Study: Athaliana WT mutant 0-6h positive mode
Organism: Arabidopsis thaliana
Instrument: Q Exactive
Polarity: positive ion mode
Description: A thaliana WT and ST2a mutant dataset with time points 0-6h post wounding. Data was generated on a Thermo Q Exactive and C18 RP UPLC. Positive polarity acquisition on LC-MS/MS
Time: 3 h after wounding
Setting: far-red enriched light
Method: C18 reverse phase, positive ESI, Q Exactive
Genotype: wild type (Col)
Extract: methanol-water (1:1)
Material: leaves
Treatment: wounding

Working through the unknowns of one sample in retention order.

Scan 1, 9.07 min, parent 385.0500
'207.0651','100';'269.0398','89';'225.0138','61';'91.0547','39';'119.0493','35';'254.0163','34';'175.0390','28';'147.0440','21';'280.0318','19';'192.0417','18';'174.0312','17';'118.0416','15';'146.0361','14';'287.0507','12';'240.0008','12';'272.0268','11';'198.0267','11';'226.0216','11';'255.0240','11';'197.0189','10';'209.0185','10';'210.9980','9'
Reads as metal adduct ion.

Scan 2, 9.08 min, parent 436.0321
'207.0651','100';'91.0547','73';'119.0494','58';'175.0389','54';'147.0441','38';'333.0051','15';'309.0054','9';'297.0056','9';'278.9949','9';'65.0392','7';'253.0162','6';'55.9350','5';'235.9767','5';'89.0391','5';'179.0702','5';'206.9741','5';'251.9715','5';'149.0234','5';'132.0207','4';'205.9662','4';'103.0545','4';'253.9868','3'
Low-mass fragments fit 91.0547 C7H7+, 65.0392 C5H5+. Possible markers: 91.0547 (benzyl or tropylium). Formula: undetermined. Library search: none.

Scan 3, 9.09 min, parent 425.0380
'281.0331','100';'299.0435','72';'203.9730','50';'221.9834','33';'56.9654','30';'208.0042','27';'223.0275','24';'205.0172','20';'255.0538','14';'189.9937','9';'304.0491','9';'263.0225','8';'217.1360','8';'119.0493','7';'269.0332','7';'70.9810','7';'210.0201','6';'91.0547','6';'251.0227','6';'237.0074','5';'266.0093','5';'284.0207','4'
Ranked ion formulas (unconfirmed): C14H17O13S+ (score 0.78, explains 84%). Top candidate: [M+H]+ of C14H16O13S. If C14H17O13S+: assigned ions: 281.0331 C9H13O8S+, 269.0332 C8H13O8S+, 263.0225 C9H11O7S+, 251.0227 C8H11O7S+, 237.0074 C7H9O7S+, 223.0275 C7H11O6S+, 205.0172 C7H9O5S+, 119.0493 C8H7O+, 91.0547 C7H7+. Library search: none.

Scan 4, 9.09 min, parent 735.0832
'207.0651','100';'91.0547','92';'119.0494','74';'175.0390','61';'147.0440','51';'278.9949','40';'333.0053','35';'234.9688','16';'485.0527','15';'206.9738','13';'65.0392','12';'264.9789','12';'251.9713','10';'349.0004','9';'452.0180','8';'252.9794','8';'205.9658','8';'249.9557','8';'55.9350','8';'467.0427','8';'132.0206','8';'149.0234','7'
Low-mass fragments fit 91.0547 C7H7+, 65.0392 C5H5+. Possible markers: 91.0547 (benzyl or tropylium). Formula: undetermined. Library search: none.

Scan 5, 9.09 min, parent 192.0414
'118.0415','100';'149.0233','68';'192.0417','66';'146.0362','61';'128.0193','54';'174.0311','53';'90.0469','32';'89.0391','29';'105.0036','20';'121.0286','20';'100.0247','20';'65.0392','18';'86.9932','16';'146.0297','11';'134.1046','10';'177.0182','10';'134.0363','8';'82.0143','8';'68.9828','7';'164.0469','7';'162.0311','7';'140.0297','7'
Losses from the precursor: H2O to 174.0311, CH2O2 to 146.0362, C2H2O3 to 118.0415. Low-mass fragments fit 89.0391 C7H5+, 65.0392 C5H5+. Formula: undetermined. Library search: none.

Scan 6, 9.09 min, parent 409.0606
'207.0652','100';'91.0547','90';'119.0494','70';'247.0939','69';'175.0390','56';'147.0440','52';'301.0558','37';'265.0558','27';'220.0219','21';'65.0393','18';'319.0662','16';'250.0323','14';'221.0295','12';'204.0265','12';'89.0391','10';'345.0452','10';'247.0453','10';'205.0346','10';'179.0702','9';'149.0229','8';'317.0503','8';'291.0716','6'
Probably not a sample metabolite as such: calcium adduct ion, CaC9H20N3O11Na+.

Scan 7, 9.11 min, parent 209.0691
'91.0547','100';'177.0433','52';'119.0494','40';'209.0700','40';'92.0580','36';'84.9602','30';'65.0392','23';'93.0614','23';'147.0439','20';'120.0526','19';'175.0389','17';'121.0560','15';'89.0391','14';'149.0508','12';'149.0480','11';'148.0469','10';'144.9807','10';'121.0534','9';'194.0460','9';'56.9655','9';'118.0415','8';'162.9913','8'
Losses from the precursor: CH4O to 177.0433, C2H4O2 to 149.0480. Low-mass fragments fit 91.0547 C7H7+, 89.0391 C7H5+, 65.0392 C5H5+. Possible markers: 91.0547 (benzyl or tropylium). Formula: undetermined. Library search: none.

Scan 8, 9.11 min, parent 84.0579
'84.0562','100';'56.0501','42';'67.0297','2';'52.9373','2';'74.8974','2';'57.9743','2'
Low-mass fragments fit 67.0297 C3H3N2+, 56.0501 C3H6N+. Formula: undetermined. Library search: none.
